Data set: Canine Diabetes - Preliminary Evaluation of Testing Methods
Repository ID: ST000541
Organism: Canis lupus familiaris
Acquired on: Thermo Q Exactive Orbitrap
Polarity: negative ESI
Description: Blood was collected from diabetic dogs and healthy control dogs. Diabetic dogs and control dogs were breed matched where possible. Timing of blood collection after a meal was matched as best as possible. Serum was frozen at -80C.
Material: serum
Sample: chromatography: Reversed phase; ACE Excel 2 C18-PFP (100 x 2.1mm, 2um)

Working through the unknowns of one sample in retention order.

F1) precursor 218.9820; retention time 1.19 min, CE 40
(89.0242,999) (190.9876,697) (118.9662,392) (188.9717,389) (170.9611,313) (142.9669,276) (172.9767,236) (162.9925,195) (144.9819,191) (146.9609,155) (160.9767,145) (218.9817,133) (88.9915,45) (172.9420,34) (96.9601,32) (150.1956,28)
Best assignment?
Likely inorganic or metal-containing ion. Estimated probability 0.80.

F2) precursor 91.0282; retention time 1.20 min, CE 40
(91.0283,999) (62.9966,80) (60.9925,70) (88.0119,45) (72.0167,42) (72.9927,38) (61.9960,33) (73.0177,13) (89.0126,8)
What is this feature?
Losses from the precursor: C2H4 to 62.9966. The spectrum may be mixed.

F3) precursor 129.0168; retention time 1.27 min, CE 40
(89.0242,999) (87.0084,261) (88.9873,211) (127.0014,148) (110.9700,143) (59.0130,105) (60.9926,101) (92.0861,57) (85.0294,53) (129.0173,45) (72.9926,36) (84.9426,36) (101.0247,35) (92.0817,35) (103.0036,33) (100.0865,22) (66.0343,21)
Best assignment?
No annotation.

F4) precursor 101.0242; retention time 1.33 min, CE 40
(72.9927,999) [C2HO3- (C2H4 lost)] (73.9959,56) (73.0289,41) [C3H5O2- (CO lost)]
Which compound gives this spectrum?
Tentative composition C4H5O3-. Estimated probability 0.67.

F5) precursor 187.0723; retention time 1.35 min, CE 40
(96.9599,999) (88.9877,943) [C2HO4- (C5H10N2 lost)] (58.0291,795) [C2H4NO-] (125.0722,573) [C6H9N2O- (CH2O3 lost)] (145.0622,497) [C5H9N2O3- (C2H2O lost)] (127.0518,474) [C5H7N2O2- (C2H4O2 lost)] (115.0209,426) (60.9926,123) [CHO3-] (132.9186,100) (187.0721,100) [C7H11N2O4- (precursor)] (128.0358,98) [C5H6NO3- (C2H5NO lost)] (142.9398,81) (109.0407,78) [C5H5N2O- (C2H6O3 lost)] (101.0720,64) [C4H9N2O- (C3H2O3 lost)] (122.8943,63) (78.9591,56) (83.0616,53) [C4H7N2-] (108.1439,50) (56.9282,50) (110.9252,50) (165.1140,49)
Identity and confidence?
The ion is C7H11N2O4-. Class: Carboxylic acids and derivatives. Estimated probability 1.00.

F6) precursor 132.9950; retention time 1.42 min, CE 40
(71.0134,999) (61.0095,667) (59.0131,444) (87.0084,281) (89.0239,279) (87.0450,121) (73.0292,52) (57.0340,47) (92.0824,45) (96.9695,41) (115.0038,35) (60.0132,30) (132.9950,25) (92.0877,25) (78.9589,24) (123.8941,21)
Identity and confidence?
No annotation. The spectrum may be mixed.

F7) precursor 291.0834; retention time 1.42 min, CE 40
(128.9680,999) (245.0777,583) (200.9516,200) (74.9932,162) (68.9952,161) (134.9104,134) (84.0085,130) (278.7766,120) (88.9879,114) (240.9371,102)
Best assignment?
Tentative composition C10H15N2O8-. Much of the strong signal is not assigned to this ion.

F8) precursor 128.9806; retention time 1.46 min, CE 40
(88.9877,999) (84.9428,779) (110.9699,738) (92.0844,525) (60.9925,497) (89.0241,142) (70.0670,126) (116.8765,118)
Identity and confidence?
Losses from the precursor: H2O to 110.9699. The spectrum may be mixed.

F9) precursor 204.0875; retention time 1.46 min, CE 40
(88.9876,999) [C2HO4-] (58.0292,599) [C2H4NO-] (204.0878,338) [C8H14NO5- (precursor)] (104.9774,307) (186.0779,293) [C8H12NO4- (H2O lost)] (73.0289,242) [C3H5O2-] (124.0766,130) [C7H10NO- (CH4O4 lost)] (162.0770,122) [C6H12NO4- (C2H2O lost)] (132.9951,101) (83.0138,100) [C4H3O2-] (176.8972,96) (60.9924,94) [CHO3-] (144.0672,94) [C6H10NO3- (C2H4O2 lost)] (61.0098,87) (57.0340,78) [C3H5O-] (94.9921,67) (159.8007,64)
Which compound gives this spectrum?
C8H14NO5-; most likely C8H15NO5 as [M-H]-. No structure assigned. Estimated probability 0.85.

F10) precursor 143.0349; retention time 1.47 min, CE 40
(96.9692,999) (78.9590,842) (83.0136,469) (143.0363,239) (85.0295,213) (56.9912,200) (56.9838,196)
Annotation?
Tentative composition C6H7O4-. Much of the strong signal is not assigned to this ion.

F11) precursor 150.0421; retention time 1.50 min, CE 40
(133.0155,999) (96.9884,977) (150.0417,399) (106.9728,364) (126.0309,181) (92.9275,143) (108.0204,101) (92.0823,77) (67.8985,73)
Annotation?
[M-H]- of C5H5N5O; a weak lead is guanine, Nc1nc(O)c2[nH]cnc2n1 or something close to it. Much of the strong signal is not assigned to this ion.

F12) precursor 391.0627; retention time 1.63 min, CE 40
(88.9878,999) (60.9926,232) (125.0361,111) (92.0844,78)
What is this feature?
Tentative formulas, best first: C13H15N2O12- (score 0.39, explains 57%).

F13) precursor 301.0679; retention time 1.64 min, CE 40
(125.0358,999) [C5H5N2O2-] (156.9438,233) (254.8578,222) (95.0252,184) [C4H3N2O-] (107.0249,161) [C5H3N2O-] (169.0260,68) [C6H5N2O4-] (154.9471,65) (92.0853,50) (53.0730,33)
What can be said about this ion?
C11H13N2O8-; most likely C11H14N2O8 as [M-H]-. No structure assigned. Estimated probability 0.78.

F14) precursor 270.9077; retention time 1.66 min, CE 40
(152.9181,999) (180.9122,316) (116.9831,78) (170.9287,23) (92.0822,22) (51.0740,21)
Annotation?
Likely inorganic or metal-containing ion. Estimated probability 0.80.

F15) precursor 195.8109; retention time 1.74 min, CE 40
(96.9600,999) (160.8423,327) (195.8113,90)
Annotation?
Likely inorganic or metal-containing ion. Estimated probability 0.80.

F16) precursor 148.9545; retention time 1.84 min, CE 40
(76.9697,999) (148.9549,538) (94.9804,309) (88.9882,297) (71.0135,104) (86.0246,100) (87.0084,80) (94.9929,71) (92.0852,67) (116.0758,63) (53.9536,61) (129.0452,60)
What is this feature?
Likely inorganic or metal-containing ion. Estimated probability 0.80.

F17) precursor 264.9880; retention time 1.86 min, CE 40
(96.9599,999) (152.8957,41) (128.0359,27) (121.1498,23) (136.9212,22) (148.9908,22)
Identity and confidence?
Likely inorganic or metal-containing ion. Estimated probability 0.80.

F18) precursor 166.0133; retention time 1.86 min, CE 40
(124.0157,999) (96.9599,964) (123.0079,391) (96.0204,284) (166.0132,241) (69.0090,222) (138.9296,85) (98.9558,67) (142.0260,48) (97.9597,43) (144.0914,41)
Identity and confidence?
Losses from the precursor: HNCO to 123.0079.

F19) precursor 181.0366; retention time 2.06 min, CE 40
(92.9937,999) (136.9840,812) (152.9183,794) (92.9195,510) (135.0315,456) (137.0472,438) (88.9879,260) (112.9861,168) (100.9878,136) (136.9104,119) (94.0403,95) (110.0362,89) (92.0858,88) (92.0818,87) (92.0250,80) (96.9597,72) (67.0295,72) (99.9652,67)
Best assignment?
The ion is C6H5N4O3-. Another ion of the same compound would help confirm this. Much of the strong signal is not assigned to this ion. The spectrum may be mixed.
